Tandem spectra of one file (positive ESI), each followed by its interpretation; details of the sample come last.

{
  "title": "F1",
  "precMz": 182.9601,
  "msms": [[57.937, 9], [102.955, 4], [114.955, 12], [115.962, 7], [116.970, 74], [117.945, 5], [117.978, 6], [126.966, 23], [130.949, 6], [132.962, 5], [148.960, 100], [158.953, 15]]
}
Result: Likely inorganic or metal-containing ion. It comes off at 792 s.

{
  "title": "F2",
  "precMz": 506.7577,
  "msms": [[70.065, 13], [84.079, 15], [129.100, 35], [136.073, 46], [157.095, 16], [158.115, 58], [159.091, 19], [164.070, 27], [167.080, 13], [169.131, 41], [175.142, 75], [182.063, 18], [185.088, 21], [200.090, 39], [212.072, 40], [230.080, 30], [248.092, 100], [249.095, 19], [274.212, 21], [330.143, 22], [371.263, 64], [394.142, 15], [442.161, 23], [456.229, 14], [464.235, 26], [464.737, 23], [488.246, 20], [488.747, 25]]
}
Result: Mass differences fit H2O to 488.747. By mass alone: 159.091 C10H11N2+, 70.065 C4H8N+. Often a marker: 159.091 (tryptophan immonium); isomers are possible. It comes off at 220 s.

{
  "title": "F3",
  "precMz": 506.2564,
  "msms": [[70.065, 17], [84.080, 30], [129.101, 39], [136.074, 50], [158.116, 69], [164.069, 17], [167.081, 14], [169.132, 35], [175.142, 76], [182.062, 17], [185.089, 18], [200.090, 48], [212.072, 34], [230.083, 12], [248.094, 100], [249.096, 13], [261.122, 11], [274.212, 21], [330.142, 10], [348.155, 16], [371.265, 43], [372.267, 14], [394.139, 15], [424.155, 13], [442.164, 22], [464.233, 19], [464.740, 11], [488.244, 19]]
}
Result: Mass differences fit H2O to 488.244. By mass alone: 84.080 C5H10N+, 70.065 C4H8N+. Often a marker: 84.080 (lysine or pipecolate immonium), 70.065 (proline immonium); isomers are possible. It comes off at 221 s.

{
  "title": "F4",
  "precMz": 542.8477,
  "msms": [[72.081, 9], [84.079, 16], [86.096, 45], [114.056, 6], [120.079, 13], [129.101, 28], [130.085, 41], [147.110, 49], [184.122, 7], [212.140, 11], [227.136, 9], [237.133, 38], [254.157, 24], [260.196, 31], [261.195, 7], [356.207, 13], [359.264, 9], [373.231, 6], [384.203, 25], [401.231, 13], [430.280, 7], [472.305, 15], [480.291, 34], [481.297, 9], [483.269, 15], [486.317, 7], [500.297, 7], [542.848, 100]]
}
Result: By mass alone: 114.056 C5H8NO2+, 86.096 C5H12N+, 72.081 C4H10N+. Often a marker: 86.096 (leucine or isoleucine immonium); isomers are possible. It comes off at 264 s.

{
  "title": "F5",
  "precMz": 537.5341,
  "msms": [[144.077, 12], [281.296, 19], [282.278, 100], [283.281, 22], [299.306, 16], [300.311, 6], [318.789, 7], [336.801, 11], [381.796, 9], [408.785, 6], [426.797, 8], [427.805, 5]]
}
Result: [M+H]+ of C34H68N2O2; a weak lead is N-[2-(hexadecanoylamino)ethyl]hexadecanamide, CCCCCCCCCCCCCCCC(=O)NCCNC(=O)CCCCCCCCCCCCCCC or something close to it. Class: Fatty Acyls. It comes off at 671 s.
Ranked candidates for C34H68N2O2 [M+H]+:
  N-[2-(hexadecanoylamino)ethyl]hexadecanamide, CCCCCCCCCCCCCCCC(=O)NCCNC(=O)CCCCCCCCCCCCCCC (0.56)
  other (0.44)
Assigned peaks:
  m/z 281.296 C18H37N2+
  m/z 282.278 C18H36NO+
  m/z 299.306 C18H39N2O+

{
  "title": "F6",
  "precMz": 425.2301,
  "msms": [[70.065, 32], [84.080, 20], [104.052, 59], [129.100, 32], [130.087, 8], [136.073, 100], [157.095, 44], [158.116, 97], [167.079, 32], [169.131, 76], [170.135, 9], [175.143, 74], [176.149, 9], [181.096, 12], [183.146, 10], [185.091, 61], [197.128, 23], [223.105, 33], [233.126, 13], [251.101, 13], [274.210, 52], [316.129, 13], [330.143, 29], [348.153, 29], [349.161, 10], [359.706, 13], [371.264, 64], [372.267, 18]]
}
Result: By mass alone: 130.087 C6H12NO2+, 84.080 C5H10N+, 70.065 C4H8N+. Often a marker: 84.080 (lysine or pipecolate immonium), 70.065 (proline immonium); isomers are possible. It comes off at 223 s.

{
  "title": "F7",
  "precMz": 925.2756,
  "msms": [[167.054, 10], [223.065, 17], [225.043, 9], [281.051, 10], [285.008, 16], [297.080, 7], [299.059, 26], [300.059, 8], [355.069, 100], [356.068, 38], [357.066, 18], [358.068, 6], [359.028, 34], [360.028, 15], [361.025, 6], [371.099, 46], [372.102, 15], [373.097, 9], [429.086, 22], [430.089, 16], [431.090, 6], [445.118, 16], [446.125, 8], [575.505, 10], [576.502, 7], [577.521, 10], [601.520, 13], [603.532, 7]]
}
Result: Likely siloxane background ion. It comes off at 685 s.

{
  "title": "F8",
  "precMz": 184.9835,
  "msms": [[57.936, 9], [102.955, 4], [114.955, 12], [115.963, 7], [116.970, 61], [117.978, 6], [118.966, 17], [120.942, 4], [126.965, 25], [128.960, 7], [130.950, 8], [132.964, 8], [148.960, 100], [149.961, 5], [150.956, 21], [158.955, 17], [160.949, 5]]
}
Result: Likely inorganic or metal-containing ion. It comes off at 794 s.

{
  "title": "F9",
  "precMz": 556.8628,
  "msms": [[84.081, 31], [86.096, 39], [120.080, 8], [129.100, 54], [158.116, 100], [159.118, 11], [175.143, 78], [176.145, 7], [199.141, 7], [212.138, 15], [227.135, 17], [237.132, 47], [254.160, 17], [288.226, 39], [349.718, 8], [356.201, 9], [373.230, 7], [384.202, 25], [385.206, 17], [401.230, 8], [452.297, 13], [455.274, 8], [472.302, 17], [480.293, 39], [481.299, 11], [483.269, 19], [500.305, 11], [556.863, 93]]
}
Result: By mass alone: 120.080 C8H10N+, 86.096 C5H12N+, 84.081 C5H10N+. Often a marker: 86.096 (leucine or isoleucine immonium), 84.081 (lysine or pipecolate immonium); isomers are possible. It comes off at 282 s.

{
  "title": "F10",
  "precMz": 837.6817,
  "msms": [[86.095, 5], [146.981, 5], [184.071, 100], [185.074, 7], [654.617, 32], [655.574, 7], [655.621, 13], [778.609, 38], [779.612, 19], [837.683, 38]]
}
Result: Best ion formula, uncertain: C47H95N2NaO6P+. It comes off at 554 s.

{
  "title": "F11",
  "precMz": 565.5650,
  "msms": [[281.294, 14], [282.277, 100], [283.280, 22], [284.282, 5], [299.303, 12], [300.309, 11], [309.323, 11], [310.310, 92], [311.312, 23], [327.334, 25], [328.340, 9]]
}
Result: [M+H]+ of C36H72N2O2; a weak lead is N-[2-(hexadecanoylamino)ethyl]octadecanamide, CCCCCCCCCCCCCCCCCC(=O)NCCNC(=O)CCCCCCCCCCCCCCC or something close to it. Class: Fatty Acyls. It comes off at 654 s.
Ranked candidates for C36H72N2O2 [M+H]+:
  N-[2-(hexadecanoylamino)ethyl]octadecanamide, CCCCCCCCCCCCCCCCCC(=O)NCCNC(=O)CCCCCCCCCCCCCCC (0.43)
  other (0.57)
Assigned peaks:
  m/z 281.294 C18H37N2+
  m/z 282.277 C18H36NO+
  m/z 310.310 C20H40NO+
  m/z 327.334 C20H43N2O+

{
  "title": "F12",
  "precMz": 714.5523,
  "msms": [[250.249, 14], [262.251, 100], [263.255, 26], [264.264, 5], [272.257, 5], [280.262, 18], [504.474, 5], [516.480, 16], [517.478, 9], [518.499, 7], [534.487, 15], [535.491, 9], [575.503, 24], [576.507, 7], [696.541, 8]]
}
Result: The ion is C40H76NO9+. It comes off at 595 s.

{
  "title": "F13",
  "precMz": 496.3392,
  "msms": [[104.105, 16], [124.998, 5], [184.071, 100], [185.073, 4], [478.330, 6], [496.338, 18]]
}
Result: The ion is C24H51NO7P+. Another ion of the same compound would help confirm this. It comes off at 420 s.

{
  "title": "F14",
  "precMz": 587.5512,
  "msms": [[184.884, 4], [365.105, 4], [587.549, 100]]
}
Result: The ion is C36H72N2NaO2+. Another ion of the same compound would help confirm this. It comes off at 788 s.

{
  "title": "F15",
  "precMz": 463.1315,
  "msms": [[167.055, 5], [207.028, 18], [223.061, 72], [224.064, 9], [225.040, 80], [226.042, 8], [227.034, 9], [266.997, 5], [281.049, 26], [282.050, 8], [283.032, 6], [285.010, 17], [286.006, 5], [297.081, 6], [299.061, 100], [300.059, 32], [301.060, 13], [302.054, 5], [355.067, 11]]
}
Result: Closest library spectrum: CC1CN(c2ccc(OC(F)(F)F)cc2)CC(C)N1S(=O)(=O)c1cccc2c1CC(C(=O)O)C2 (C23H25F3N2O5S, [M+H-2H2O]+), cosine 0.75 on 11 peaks; too weak to name it. It comes off at 495 s.

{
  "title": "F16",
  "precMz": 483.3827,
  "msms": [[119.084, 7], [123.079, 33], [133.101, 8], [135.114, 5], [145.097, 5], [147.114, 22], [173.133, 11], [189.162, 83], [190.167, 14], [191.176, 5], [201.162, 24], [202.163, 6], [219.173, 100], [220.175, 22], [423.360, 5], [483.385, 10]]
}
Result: By mass alone: 173.133 C13H17+, 133.101 C10H13+. It comes off at 587 s.

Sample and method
Source given for the study: food metagenome
Mass spectrometer: maXis
Preparation in this study: Standard ethanol extraction of food; C18 reversed-phase UHPLC; Bruker maXis Impact qTOF, positive polarity LC-MS/MS.
Extract: ethanol
Method: C18 UHPLC, positive mode, maXis Impact
Material: kiwi ripe
Dataset: GFOP - Food - plate25 complex mixed
Keywords: GFOP, Food, complex
